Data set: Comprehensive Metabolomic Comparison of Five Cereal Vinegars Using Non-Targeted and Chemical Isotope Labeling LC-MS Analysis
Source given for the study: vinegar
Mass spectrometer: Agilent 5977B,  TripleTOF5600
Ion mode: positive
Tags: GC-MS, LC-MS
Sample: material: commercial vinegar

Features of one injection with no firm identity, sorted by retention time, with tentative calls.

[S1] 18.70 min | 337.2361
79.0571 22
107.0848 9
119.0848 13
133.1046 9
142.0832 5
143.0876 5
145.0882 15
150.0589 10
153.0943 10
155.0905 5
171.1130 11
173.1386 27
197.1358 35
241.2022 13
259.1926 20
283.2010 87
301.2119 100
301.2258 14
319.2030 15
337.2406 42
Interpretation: Ion formula probably C20H33O4+.

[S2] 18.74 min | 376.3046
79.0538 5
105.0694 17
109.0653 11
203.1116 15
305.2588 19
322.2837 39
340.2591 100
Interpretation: Ion formula probably C20H42NO5+. This scan alone may not settle the call. Estimated probability 0.80.
Assigned peaks: 109.0653: C7H9O+; 105.0694: C8H9+; 79.0538: C6H7+

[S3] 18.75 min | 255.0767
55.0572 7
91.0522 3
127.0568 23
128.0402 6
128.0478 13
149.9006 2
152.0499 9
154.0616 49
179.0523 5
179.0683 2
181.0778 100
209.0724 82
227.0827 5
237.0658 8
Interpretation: Likely formula C14H10N2O3 ([M+H]+, ion C14H11N2O3+).

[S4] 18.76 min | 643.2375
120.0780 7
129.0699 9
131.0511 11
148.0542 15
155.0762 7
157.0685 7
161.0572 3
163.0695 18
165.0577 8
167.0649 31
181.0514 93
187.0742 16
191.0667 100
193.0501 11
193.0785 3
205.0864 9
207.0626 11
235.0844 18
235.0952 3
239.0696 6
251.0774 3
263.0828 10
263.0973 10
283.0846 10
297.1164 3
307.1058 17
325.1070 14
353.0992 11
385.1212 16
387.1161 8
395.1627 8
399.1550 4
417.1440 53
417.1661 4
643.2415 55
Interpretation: Ion formula C33H39O13+; adduct and structure open. This scan alone may not settle the call. Much of the strong signal is not assigned to this ion.

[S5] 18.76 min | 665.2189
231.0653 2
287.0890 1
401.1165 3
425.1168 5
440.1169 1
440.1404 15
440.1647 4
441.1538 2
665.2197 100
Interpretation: Ion formula probably C33H38NaO13+. Another ion of the same compound would help confirm this.

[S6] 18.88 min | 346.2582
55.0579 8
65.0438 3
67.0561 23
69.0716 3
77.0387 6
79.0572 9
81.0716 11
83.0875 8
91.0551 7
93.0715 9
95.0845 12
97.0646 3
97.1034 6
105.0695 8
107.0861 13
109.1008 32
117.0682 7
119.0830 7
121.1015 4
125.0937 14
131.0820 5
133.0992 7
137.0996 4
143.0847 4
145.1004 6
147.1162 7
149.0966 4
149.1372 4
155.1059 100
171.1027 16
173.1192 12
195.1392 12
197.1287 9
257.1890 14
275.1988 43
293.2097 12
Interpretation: Likely formula C18H32O5 ([M+NH4]+, ion C18H36NO5+). This scan alone may not settle the call. Estimated probability 0.88.
Assigned peaks: 293.2097: C18H29O3+ loss of 2 H2O + NH3; 257.1890: C18H25O+ loss of H11NO4; 173.1192: C12H15N+•; 171.1027: C9H15O3+; 155.1059: C9H15O2+; 149.0966: C10H13O+; 147.1162: C11H15+; 145.1004: C11H13+; 143.0847: C11H11+; 109.1008: C8H13+; 107.0861: C8H11+; 105.0695: C8H9+; 91.0551: C7H7+; 77.0387: C6H5+

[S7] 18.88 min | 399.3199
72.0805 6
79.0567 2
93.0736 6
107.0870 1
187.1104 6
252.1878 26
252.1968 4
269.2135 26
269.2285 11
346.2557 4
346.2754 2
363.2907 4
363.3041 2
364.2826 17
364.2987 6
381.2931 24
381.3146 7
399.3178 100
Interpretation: Mass differences fit H2O + NH3 to 364.2826. Fragments with one fitting formula: 72.0805 C4H10N+.

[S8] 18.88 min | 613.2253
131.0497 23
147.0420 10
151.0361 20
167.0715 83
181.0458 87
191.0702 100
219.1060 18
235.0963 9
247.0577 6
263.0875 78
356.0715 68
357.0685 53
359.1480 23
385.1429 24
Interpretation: Likely formula C32H36O12 ([M+H]+, ion C32H37O12+). Estimated probability 0.88.
Assigned peaks: 385.1429: C25H21O4+; 359.1480: C20H23O6+; 263.0875: C21H11+; 235.0963: C13H15O4+; 191.0702: C11H11O3+; 167.0715: C9H11O3+; 131.0497: C9H7O+

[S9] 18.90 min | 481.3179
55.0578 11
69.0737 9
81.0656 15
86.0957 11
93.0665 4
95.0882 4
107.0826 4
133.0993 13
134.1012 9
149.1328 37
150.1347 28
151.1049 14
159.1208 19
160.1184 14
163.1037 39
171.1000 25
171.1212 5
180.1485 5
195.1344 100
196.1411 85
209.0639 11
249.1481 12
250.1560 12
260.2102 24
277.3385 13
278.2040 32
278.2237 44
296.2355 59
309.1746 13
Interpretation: Ion formula probably C23H46NO9+. What was isolated is the M+1 isotope of that ion.

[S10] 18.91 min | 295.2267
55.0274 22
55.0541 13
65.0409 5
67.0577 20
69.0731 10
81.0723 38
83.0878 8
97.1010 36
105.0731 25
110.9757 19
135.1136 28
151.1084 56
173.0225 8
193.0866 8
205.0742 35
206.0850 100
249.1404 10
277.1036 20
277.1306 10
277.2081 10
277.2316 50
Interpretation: Ion formula probably C18H31O3+. The call may need more than this one scan. Much of the strong signal is not assigned to this ion.

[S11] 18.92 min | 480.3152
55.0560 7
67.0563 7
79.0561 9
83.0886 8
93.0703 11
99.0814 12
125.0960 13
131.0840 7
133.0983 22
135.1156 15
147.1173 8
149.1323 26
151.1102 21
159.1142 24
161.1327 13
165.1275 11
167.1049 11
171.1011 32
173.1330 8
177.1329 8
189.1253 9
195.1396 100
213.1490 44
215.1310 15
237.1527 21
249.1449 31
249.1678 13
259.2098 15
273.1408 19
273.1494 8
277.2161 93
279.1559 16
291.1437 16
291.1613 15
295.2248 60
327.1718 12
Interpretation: Ion formula C23H46NO9+; adduct and structure open.

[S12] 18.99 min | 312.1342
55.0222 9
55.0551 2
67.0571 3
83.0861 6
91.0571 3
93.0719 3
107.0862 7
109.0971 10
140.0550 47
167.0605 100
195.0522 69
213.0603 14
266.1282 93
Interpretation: Fragments with one fitting formula: 107.0862 C8H11+, 83.0861 C6H11+.

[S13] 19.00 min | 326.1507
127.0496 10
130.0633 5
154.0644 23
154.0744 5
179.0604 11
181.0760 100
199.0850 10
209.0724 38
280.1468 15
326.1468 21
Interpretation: Tentatively Cc1nc(C(=O)NC(C(=O)O)C(C)C)cc2c1[nH]c1ccccc12 (C18H19N3O3, [M+H]+). Estimated probability 0.64.
Assigned peaks: 326.1468: precursor; 280.1468: C17H18N3O+ loss of CH2O2; 209.0724: C13H9N2O+; 181.0760: C12H9N2+; 179.0604: C12H7N2+; 154.0644: C11H8N+; 127.0496: C5H7N2O2+
Possible structures for C18H19N3O3 [M+H]+ (probability): Cc1nc(C(=O)NC(C(=O)O)C(C)C)cc2c1[nH]c1ccccc12, p=64%; something else, p=36%

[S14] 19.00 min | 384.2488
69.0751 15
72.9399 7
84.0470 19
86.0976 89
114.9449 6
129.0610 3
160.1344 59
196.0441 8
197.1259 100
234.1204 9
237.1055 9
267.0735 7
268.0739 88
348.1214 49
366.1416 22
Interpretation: Fragments with one fitting formula: 160.1344 C8H18NO2+, 86.0976 C5H12N+.

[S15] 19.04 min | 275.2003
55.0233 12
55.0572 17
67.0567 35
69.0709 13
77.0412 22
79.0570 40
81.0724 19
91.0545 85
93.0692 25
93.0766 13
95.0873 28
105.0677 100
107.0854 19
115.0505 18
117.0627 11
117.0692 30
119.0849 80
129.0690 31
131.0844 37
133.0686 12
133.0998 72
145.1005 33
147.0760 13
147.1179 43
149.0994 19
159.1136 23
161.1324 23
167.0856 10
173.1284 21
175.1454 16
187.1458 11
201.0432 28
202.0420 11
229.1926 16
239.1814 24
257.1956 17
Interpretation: Mass differences fit 2 H2O to 239.1814. Fragments with one fitting formula: 161.1324 C12H17+, 147.1179 C11H15+, 107.0854 C8H11+, 91.0545 C7H7+, 69.0709 C5H9+.

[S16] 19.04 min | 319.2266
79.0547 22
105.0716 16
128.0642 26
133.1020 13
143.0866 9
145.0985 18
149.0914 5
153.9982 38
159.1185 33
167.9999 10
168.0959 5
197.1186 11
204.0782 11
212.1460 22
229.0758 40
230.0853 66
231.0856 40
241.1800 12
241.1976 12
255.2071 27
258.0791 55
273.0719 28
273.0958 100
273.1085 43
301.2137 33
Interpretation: Likely formula C20H30O3 ([M+H]+, ion C20H31O3+). Much of the strong signal is not assigned to this ion.
